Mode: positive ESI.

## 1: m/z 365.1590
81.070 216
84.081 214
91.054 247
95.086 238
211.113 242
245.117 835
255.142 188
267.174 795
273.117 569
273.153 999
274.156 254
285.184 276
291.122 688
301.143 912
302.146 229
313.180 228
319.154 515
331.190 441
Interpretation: Precursor loses CH2O2 to 319.154, CH2O2 + H2O to 301.143. By mass alone: 95.086 C7H11+, 91.054 C7H7+, 84.081 C5H10N+, 81.070 C6H9+. It comes off at 3.4 min.

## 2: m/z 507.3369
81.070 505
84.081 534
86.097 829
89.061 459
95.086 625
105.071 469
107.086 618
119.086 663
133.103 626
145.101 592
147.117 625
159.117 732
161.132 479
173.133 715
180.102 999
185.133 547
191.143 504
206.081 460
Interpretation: By mass alone: 173.133 C13H17+, 161.132 C12H17+, 159.117 C12H15+, 147.117 C11H15+, 145.101 C11H13+, 119.086 C9H11+, 107.086 C8H11+, 105.071 C8H9+, 95.086 C7H11+, 89.061 C4H9O2+, 86.097 C5H12N+, 84.081 C5H10N+, 81.070 C6H9+. It comes off at 3.4 min.

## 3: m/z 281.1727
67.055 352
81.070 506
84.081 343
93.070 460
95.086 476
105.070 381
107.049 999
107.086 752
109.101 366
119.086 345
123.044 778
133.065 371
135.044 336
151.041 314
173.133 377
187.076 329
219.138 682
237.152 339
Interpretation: By mass alone: 173.133 C13H17+, 119.086 C9H11+, 109.101 C8H13+, 107.086 C8H11+, 105.070 C8H9+, 95.086 C7H11+, 93.070 C7H9+, 84.081 C5H10N+, 81.070 C6H9+, 67.055 C5H7+. It comes off at 3.4 min.

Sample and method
Species: Mus musculus
Mass spectrometer: Q-Exactive
Preparation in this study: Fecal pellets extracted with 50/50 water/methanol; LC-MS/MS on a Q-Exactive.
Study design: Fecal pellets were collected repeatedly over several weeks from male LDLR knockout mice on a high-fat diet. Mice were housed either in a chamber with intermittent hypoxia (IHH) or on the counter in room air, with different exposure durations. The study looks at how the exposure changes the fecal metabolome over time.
Sample: latitude and longitude as deposited: 32.84 N, 117.26 W; genotype: LDLR knockout; setting: In chamber; cage: 9; material: feces; dose: 4 weeks; extract: 50/50 water/methanol; time: collection 1; treatment: intermittent hypoxia (IHH); medium: high-fat diet
Project: Mouse Fecal Metabolites
Repository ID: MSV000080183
